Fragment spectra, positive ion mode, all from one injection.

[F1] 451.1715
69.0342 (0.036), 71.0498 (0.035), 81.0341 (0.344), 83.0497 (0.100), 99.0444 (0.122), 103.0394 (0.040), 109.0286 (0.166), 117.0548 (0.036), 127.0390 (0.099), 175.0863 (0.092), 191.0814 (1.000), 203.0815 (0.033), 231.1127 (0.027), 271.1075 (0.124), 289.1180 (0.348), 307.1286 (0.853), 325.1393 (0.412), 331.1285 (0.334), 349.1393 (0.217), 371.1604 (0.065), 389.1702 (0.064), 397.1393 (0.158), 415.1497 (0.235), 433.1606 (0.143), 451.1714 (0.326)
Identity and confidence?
Neutral losses: H2O to 433.1606, 2 H2O to 415.1497, 3 H2O to 397.1393, C6H10O5 to 289.1180. Tentative formulas, best first: C21H27N2O9+ (100% of fragment height). The first would be C21H26N2O9 as [M+H]+. If C21H27N2O9+: main product ions: 433.1606 C21H25N2O8+, 415.1497 C21H23N2O7+, 397.1393 C21H21N2O6+, 389.1702 C20H25N2O6+, 371.1604 C20H23N2O5+, 349.1393 C17H21N2O6+, 331.1285 C17H19N2O5+, 325.1393 C15H21N2O6+, 307.1286 C15H19N2O5+, 289.1180 C15H17N2O4+, 271.1075 C15H15N2O3+, 191.0814 C10H11N2O2+, 175.0863 C10H11N2O+, 127.0390 C6H7O3+, 109.0286 C6H5O2+, 103.0394 C4H7O3+, 99.0444 C5H7O2+, 83.0497 C5H7O+, 81.0341 C5H5O+. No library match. tR 4.4 min.

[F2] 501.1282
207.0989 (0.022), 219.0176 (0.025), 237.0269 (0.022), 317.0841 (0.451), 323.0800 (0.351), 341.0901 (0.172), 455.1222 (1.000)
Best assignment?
Neutral losses: CH2O2 to 455.1222. Tentative formulas, best first: C19H25N4O10S+ (96% of fragment height). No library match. tR 4.1 min.

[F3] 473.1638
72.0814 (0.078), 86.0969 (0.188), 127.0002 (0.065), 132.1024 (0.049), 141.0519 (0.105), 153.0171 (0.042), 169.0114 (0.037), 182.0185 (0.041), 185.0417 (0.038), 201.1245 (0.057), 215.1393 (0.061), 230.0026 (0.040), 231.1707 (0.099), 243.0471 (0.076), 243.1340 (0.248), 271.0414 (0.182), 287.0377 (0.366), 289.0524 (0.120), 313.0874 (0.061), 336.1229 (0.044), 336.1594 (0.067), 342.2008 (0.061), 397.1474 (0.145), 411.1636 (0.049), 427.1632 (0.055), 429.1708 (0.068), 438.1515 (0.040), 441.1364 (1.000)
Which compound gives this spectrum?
Neutral losses: CH4O to 441.1364. Low-mass fragments fit 86.0969 C5H12N+, 72.0814 C4H10N+. Often a marker: 86.0969 (leucine or isoleucine immonium); isomers are possible. Formula: undetermined. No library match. tR 4.4 min.

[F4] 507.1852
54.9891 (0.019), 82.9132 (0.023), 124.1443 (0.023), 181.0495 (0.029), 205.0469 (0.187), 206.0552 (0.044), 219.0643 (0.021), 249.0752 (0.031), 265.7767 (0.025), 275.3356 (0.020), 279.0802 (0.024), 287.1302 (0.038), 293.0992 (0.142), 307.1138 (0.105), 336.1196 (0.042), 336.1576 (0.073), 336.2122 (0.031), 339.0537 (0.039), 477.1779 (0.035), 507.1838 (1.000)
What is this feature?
The ion is C25H31O11+. A better scan would help confirm this. tR 4.2 min.

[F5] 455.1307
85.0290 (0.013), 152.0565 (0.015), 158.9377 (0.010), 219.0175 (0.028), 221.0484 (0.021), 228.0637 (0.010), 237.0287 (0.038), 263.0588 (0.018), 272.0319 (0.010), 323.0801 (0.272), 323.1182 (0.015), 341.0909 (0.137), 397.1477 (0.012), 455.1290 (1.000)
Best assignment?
Ion formula probably C19H28KO10+. Another ion of the same compound would help confirm this. tR 4.1 min.

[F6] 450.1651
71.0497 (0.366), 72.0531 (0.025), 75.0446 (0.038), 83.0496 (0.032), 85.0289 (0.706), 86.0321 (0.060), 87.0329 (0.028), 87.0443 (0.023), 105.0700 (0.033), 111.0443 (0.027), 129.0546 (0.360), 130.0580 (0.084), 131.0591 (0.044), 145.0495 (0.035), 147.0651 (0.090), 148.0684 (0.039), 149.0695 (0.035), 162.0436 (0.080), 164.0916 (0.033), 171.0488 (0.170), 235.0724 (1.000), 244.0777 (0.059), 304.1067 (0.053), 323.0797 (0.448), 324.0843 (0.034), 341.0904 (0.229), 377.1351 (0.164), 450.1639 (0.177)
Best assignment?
Low-mass fragments fit 85.0289 C4H5O2+, 71.0497 C4H7O+. Formula: undetermined. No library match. tR 4.3 min.

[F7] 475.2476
67.0549 (0.082) "C5H7+", 76.0222 (0.072) "C2H6NS+", 79.0550 (0.069) "C6H7+", 81.0341 (0.181) "C5H5O+", 81.0701 (0.073) "C6H9+", 82.9206 (0.075), 93.0701 (0.129) "C7H9+", 95.0861 (0.143) "C7H11+", 116.0165 (0.087) "C4H6NOS+", 117.0698 (0.087) "C9H9+", 123.0807 (0.154) "C8H11O+", 131.0861 (0.089) "C10H11+", 133.1014 (0.110) "C10H13+", 135.1166 (0.115) "C10H15+", 141.0905 (0.085) "C8H13O2+", 144.0109 (0.075) "C5H6NO2S+", 151.1806 (0.069), 162.0218 (1.000) "C5H8NO3S+", 172.0951 (0.065), 177.0326 (0.102) "C5H9N2O3S+", 179.0486 (0.166), 189.0329 (0.079), 203.1431 (0.079) "C14H19O+", 250.0816 (0.313) "C17H14S+•", 336.1326 (0.114), 336.1660 (0.118), 381.1819 (0.068), 457.2365 (0.439) "C22H37N2O6S+ (H2O lost)"
Identity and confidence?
Ion formula probably C22H39N2O7S+. tR 4.3 min.

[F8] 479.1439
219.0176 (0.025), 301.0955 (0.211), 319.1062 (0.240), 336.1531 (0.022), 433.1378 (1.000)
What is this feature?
Neutral losses: CH2O2 to 433.1378. Tentative formulas, best first: C21H29NaO9P+ (96% of fragment height). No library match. tR 4.2 min.

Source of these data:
Source: Leucanthemum
Mass spectrometer: Orbitrap Fusion
Sample: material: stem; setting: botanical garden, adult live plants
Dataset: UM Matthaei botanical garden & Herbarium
Tags: Plant peptides
